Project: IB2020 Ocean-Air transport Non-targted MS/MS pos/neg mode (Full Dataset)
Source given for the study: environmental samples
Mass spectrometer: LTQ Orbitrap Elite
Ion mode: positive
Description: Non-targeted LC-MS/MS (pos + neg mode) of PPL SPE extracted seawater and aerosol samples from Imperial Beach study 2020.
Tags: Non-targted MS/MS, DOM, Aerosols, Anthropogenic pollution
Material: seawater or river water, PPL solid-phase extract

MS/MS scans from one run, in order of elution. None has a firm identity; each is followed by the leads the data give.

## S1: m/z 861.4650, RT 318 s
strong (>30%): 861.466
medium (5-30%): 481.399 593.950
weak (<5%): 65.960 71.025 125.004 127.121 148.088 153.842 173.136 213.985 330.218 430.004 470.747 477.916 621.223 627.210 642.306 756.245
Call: Tentative composition C37H74NaO20+. This ion alone may not settle the call.

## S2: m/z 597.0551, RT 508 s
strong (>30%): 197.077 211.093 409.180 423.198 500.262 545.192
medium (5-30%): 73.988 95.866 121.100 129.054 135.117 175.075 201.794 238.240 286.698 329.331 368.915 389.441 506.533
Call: By mass alone: 129.054 C6H9O3+, 121.100 C9H13+.

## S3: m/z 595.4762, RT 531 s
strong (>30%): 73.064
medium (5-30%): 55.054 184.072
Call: Candidate ion formulas, none certain: C32H67O9+, score 0.66. The first would be C32H66O9 as [M+H]+. If C32H67O9+: peaks explained: 73.064 C4H9O+, 55.054 C4H7+.

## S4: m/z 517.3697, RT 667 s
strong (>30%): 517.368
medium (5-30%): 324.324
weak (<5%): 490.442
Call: Composition C26H54NaO8+; not identified further. This ion alone may not settle the call.
